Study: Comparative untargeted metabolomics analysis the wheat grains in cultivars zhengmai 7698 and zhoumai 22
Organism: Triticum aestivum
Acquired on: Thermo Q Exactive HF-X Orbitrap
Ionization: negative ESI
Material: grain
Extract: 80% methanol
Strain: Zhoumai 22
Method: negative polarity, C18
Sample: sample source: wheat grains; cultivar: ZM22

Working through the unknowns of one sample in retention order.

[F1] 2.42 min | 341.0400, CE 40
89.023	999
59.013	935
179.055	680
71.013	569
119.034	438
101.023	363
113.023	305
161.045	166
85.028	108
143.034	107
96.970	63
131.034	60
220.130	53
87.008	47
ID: Formula: undetermined. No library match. The spectrum may be mixed.

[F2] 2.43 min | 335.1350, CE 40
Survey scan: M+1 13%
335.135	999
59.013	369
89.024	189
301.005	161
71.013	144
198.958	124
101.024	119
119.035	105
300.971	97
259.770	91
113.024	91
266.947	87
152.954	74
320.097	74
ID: Formula: undetermined. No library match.

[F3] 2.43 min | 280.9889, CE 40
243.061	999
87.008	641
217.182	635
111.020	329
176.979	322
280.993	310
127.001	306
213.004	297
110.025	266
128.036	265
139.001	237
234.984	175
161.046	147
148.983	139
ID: Formula: undetermined. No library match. The spectrum may be mixed.

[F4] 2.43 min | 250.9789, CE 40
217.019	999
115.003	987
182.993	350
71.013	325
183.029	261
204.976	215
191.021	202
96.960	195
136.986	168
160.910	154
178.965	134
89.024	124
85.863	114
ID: Formula: undetermined. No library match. The spectrum may be mixed.

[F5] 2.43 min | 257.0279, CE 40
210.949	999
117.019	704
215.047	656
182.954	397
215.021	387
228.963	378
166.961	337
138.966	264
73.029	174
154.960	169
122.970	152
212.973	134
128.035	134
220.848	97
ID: Reads as inorganic or metal-containing ion. (p = 0.80) The spectrum may be mixed.

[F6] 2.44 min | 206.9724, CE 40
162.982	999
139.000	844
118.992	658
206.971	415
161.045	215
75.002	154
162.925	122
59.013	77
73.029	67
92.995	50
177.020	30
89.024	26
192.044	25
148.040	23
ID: Losses from the precursor: CO2 to 162.982. Formula: undetermined. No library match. The spectrum may be mixed.

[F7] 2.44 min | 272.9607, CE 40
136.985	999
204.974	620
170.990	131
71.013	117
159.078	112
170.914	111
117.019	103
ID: Reads as inorganic or metal-containing ion. (p = 0.80) The spectrum may be mixed.

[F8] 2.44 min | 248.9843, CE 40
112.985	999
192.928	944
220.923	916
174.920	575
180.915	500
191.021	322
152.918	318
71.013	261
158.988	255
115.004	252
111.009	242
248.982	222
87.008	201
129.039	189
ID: Reads as inorganic or metal-containing ion. (p = 0.80) The spectrum may be mixed.

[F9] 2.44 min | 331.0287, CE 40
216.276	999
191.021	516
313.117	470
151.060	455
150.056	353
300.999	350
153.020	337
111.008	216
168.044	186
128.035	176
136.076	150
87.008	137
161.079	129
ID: Formula: undetermined. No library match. The spectrum may be mixed.

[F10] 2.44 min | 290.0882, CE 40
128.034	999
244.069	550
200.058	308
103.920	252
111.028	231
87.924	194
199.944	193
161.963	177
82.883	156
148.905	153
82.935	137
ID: Best ion formula, uncertain: C11H16NO8-. The spectrum may be mixed.

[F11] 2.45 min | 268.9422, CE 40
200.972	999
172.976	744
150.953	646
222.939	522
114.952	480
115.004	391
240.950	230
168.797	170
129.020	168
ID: Reads as inorganic or metal-containing ion. (p = 0.80) The spectrum may be mixed.

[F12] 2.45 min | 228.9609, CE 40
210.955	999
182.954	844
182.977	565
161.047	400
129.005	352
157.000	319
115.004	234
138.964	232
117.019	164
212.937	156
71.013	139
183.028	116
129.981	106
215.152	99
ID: Reads as inorganic or metal-containing ion. A better scan would help confirm this. (p = 0.77) The spectrum may be mixed.

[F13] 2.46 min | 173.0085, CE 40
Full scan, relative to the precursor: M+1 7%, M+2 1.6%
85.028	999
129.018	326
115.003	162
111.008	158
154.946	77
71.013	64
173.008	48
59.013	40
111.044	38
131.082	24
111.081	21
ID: [M-H]- of C6H6O6, probably Aconitic acid, O=C(O)C=C(CC(=O)O)C(=O)O. Class: Carboxylic acids and derivatives. (p = 0.85).
Annotated peaks: 173.008 C6H5O6- precursor; 129.018 C5H5O4- (loss of CO2); 115.003 C4H3O4- (*C(=CC(=O)O)C(=O)O); 111.008 C5H3O3- (loss of CH2O3); 85.028 C4H5O2- (loss of C2O4); 71.013 C3H3O2- (loss of C3H2O4)
Structure candidates for C6H6O6 [M-H]-, most likely first: Aconitic acid, O=C(O)C=C(CC(=O)O)C(=O)O 0.85; none of these 0.15

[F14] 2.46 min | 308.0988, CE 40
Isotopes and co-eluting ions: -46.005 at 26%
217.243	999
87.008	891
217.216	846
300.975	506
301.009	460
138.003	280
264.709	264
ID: Best ion formula, uncertain: C11H18NO9-. Much of the strong signal is not assigned to this ion.

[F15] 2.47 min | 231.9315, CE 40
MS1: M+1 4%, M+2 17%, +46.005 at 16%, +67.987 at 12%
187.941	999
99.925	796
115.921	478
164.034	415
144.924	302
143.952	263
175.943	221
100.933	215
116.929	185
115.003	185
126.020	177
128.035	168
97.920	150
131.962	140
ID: Reads as inorganic or metal-containing ion. (p = 0.80)

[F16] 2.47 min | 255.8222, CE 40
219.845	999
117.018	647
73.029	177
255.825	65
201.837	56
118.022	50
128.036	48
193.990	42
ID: Reads as inorganic or metal-containing ion. A better scan would help confirm this. (p = 0.78)

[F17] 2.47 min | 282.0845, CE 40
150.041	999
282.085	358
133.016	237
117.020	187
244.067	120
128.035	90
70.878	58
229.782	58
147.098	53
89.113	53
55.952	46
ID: Tentatively Guanosine, Nc1nc2c(ncn2C2OC(CO)C(O)C2O)c(=O)[nH]1 or a related isomer (C10H13N5O5, [M-H]-). (p = 0.60) The spectrum may be mixed.
Annotated peaks: 282.085 C10H12N5O5- precursor; 244.067 C7H10N5O5- (loss of C3H2); 150.041 C5H4N5O- (loss of C5H8O4); 128.035 C5H6NO3- (loss of C5H6N4O2)
Structure candidates for C10H13N5O5 [M-H]-, most likely first: Guanosine, Nc1nc2c(ncn2C2OC(CO)C(O)C2O)c(=O)[nH]1 0.20; Crotonoside, Nc1nc(O)nc2c1ncn2C1OC(CO)C(O)C1O 0.03; none of these 0.77

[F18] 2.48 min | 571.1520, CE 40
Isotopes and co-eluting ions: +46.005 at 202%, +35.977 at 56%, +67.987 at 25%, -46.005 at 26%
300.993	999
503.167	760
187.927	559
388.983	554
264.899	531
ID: Best ion formula, uncertain: C26H29N4O7P2-.

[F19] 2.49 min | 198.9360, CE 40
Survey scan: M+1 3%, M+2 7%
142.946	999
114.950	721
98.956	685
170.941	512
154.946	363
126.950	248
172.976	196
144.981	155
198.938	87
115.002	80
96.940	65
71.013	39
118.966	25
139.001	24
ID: Reads as inorganic or metal-containing ion. (p = 0.80)

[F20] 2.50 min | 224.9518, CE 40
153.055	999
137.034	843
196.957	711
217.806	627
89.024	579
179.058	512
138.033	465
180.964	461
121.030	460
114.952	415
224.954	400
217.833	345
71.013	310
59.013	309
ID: Formula: undetermined. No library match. The spectrum may be mixed.

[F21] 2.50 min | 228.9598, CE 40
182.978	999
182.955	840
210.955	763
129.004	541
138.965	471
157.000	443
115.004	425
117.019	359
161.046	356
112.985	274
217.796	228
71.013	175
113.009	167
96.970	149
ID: Reads as inorganic or metal-containing ion. A better scan would help confirm this. (p = 0.78) The spectrum may be mixed.

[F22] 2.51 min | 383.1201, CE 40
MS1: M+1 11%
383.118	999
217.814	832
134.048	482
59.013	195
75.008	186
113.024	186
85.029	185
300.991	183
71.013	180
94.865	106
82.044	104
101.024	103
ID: Best ion formula, uncertain: C14H23O12-. A better scan would help confirm this.

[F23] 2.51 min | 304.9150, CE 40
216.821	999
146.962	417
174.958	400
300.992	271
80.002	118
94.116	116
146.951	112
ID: Reads as inorganic or metal-containing ion. (p = 0.65)

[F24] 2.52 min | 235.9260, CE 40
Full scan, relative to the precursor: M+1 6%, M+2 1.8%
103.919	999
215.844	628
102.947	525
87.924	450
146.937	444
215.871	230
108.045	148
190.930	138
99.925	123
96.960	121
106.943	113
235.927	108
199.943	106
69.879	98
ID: Reads as inorganic or metal-containing ion. (p = 0.80)

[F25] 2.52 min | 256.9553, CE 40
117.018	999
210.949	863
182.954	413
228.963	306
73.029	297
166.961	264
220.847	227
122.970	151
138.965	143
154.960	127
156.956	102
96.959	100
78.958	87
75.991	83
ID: Reads as inorganic or metal-containing ion. (p = 0.80) The spectrum may be mixed.

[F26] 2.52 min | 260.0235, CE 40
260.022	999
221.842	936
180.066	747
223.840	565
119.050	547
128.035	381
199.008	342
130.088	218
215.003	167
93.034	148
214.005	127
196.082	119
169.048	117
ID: Best ion formula, uncertain: C9H10NO6S-. The spectrum may be mixed.

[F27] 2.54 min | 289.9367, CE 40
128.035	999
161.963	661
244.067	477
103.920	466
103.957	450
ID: Reads as inorganic or metal-containing ion. A better scan would help confirm this. (p = 0.78) The spectrum may be mixed.

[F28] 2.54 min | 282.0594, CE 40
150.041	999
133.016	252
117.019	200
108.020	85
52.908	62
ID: Formula: undetermined. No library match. The spectrum may be mixed.

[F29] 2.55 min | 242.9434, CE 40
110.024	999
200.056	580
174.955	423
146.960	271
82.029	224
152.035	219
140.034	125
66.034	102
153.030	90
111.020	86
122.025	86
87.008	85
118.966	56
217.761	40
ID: Formula: undetermined. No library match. The spectrum may be mixed.
